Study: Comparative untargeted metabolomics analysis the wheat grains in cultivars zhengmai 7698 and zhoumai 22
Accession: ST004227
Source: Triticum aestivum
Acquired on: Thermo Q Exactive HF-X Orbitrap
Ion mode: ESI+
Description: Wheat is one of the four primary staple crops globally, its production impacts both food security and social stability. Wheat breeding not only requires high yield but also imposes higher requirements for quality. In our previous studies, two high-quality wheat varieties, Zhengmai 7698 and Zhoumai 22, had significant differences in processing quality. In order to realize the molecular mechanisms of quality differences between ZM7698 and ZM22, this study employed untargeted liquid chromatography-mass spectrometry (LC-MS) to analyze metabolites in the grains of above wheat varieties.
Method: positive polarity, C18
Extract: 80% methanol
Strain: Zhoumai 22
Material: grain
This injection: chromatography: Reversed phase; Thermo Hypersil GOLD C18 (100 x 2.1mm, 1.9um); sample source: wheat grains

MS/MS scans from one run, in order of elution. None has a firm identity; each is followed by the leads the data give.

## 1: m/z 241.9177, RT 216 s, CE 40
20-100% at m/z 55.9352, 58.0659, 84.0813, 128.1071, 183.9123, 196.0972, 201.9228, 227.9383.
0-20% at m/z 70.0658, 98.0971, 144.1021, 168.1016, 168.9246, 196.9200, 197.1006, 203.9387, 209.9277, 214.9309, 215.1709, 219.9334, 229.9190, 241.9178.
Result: Reads as iron adduct ion (FeC3H6O7S+). (p = 0.87) The spectrum may be mixed.

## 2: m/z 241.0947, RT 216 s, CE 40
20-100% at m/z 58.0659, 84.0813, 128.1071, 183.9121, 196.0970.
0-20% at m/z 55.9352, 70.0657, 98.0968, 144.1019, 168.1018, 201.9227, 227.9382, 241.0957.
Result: By mass alone: 128.1071 C7H14NO+, 98.0968 C6H12N+, 84.0813 C5H10N+, 70.0657 C4H8N+, 58.0659 C3H8N+. Possible markers: 84.0813 (lysine or pipecolate immonium), 70.0657 (proline immonium). Ranked ion formulas (unconfirmed): C12H14N2NaO2+ 0.19. The spectrum may be mixed.

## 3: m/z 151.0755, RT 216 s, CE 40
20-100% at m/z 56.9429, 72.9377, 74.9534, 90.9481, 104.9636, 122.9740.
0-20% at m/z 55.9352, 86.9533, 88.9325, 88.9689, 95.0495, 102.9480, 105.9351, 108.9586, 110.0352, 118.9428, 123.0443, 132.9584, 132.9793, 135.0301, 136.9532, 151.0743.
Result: Likely inorganic or metal-containing ion. (p = 0.80) The spectrum may be mixed.

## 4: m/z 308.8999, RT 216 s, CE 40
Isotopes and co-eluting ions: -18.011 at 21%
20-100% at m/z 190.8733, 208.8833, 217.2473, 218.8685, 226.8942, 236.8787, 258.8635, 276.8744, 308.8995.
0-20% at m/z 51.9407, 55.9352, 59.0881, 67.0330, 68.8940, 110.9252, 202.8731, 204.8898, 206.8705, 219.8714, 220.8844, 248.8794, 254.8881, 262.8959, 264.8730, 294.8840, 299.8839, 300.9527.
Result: Likely inorganic or metal-containing ion. (p = 0.80)

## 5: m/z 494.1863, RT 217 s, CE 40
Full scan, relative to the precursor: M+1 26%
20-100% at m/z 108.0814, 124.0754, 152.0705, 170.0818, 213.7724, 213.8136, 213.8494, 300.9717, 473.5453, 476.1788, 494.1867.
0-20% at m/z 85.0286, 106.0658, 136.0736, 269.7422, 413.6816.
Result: Tentative composition C20H32NO13+. (p = 0.72).
Chance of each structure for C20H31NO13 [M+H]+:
- Cc1ncc(COC2OC(CO)C(OC3OC(CO)C(O)C(O)C3O)C(O)C2O)c(CO)c1O (7%)
- Cc1ncc(CO)c(COC2OC(COC3OC(CO)C(O)C(O)C3O)C(O)C(O)C2O)c1O (6%)
- Cc1ncc(COC2(COC3(CO)OC(CO)C(O)C3O)OC(CO)C(O)C2O)c(CO)c1O (4%)
- Cc1ncc(COC2OC(COC3OC(CO)C(O)C(O)C3O)C(O)C(O)C2O)c(CO)c1O (in silico) (3%)
- other (80%)
Fragment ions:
- 85.0286 C4H5O2+
- 106.0658 C7H8N+
- 108.0814 C7H10N+
- 124.0754 C7H10NO+
- 152.0705 C8H10NO2+
- 170.0818 C8H12NO3+
- 476.1788 C20H30NO12+
- 494.1867 precursor

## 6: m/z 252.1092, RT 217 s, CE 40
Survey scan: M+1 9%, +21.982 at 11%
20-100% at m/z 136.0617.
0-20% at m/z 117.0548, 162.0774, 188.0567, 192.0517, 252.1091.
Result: Likely Deoxyadenosine, Nc1ncnc2c1ncn2C1CC(O)C(CO)O1 or a close isomer (C10H13N5O3, [M+H]+). Class: Purine nucleosides. (p = 0.70).
Fragment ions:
- 136.0617 C5H6N5+
- 162.0774 C7H8N5+
- 252.1091 precursor

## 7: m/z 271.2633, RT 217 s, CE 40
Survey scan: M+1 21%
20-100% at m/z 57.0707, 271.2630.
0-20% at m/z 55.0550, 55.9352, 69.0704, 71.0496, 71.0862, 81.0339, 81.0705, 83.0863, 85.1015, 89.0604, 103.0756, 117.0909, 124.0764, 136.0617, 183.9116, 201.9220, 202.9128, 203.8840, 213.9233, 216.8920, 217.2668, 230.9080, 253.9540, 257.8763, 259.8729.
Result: Ion C17H35O2+, likely [M+H]+ of C17H34O2; structure open.

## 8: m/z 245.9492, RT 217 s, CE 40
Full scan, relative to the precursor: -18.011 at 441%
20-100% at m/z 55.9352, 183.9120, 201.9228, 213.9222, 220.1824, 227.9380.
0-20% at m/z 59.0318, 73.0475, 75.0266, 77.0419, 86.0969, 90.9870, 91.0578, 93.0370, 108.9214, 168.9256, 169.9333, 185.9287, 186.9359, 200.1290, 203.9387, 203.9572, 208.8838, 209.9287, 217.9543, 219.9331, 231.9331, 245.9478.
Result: Likely inorganic or metal-containing ion. (p = 0.80)

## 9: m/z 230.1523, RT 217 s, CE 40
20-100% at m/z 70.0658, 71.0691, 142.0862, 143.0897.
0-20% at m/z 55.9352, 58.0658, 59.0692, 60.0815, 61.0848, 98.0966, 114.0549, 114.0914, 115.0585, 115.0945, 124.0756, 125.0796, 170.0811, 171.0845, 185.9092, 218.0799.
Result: By mass alone: 70.0658 C4H8N+, 60.0815 C3H10N+, 58.0658 C3H8N+. Possible markers: 70.0658 (proline immonium). The spectrum may be mixed.

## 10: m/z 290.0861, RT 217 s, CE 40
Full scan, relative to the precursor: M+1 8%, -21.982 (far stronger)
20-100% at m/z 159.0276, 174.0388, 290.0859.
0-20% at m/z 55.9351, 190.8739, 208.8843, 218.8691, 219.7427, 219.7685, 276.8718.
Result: Ion C10H13N5NaO4+, likely [M+Na]+ of C10H13N5O4; structure open. (p = 0.81).
Chance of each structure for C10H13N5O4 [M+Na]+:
- Nn1cnc2c(ncn2C2CC(O)C(CO)O2)c1=O (24%)
- 2'-Deoxyguanosine, N=c1nc(O)c2ncn(C3CC(O)C(CO)O3)c2[nH]1 (3%)
- other (73%)
Fragment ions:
- 159.0276 C5H4N4NaO+
- 174.0388 C5H5N5NaO+
- 290.0859 precursor

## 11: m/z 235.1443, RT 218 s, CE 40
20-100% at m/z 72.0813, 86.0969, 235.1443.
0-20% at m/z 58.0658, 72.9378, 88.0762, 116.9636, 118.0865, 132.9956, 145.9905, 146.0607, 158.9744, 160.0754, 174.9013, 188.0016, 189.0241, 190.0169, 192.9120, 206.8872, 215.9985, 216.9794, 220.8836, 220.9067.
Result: Tentatively CC(O)CNCCc1c[nH]c2ccc(O)cc12 or a related isomer (C13H18N2O2, [M+H]+). The call may need more than this one scan. (p = 0.52) The spectrum may be mixed.
Chance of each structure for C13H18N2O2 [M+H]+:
- CC(O)CNCCc1c[nH]c2ccc(O)cc12 (38%)
- CC(CO)NCCc1c[nH]c2ccc(O)cc12 (3%)
- other (59%)
Fragment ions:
- 58.0658 C3H8N+
- 72.0813 C4H10N+
- 86.0969 C5H12N+
- 88.0762 C4H10NO+
- 118.0865 C5H12NO2+
- 146.0607 C9H8NO+
- 160.0754 C10H10NO+
- 235.1443 precursor

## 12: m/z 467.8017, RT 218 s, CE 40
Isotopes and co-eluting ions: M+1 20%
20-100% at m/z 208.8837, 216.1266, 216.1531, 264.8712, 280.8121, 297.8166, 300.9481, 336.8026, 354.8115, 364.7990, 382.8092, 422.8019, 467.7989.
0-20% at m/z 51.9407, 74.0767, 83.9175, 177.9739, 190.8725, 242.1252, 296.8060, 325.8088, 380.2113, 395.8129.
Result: Likely inorganic or metal-containing ion. (p = 0.65)

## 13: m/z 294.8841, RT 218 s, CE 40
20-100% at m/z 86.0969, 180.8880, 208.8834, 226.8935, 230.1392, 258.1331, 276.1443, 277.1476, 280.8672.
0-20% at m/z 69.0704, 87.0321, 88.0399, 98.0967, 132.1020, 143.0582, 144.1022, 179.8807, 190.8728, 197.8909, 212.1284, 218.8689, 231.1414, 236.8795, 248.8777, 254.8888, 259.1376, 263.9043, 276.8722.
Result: Reads as iron adduct ion (Fe2C4H7O8+). (p = 0.70) The spectrum may be mixed.

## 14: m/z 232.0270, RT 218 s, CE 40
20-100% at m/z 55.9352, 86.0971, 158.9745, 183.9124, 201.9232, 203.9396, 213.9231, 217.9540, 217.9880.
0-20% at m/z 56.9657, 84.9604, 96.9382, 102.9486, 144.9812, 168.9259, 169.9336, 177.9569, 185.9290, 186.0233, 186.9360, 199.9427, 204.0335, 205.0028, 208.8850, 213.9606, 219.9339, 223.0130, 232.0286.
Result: Likely inorganic or metal-containing ion. (p = 0.80) The spectrum may be mixed.

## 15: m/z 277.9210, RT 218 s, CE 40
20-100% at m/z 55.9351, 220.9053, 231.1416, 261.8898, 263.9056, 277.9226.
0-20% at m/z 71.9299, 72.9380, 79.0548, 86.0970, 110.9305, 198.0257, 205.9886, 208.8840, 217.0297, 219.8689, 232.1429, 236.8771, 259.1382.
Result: Likely inorganic or metal-containing ion. (p = 0.80) The spectrum may be mixed.

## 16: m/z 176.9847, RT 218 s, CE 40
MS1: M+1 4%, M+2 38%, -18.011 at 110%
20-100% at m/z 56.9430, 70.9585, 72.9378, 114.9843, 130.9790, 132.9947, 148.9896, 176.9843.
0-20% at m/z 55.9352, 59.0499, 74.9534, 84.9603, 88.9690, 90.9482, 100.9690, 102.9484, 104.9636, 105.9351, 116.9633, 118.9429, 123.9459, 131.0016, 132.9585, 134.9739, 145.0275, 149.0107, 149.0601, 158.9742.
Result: Likely inorganic or metal-containing ion. (p = 0.80)

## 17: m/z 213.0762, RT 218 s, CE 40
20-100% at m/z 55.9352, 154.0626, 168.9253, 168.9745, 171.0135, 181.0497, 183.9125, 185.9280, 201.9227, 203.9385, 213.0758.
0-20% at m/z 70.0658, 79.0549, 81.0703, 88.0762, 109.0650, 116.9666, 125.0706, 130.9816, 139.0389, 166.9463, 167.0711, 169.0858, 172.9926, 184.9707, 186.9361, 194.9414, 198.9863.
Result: Tentatively Methyl syringate, COC(=O)c1cc(OC)c(O)c(OC)c1 (C10H12O5, [M+H]+). Much of the strong signal is not assigned to this ion. The spectrum may be mixed.

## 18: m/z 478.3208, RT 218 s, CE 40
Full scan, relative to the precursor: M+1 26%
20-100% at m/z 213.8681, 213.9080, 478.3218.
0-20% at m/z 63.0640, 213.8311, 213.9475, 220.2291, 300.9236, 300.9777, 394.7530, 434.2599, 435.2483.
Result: Tentative composition C33H40N3+. This scan alone may not settle the call.

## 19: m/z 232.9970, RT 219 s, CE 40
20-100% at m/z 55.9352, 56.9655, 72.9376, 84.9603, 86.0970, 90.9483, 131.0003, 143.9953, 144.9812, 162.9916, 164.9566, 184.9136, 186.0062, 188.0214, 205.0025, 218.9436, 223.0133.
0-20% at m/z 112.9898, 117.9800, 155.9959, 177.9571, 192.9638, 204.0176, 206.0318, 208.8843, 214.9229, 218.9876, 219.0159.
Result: Neutral losses: CO to 205.0025, C6H8O6 to 56.9655. The spectrum may be mixed.
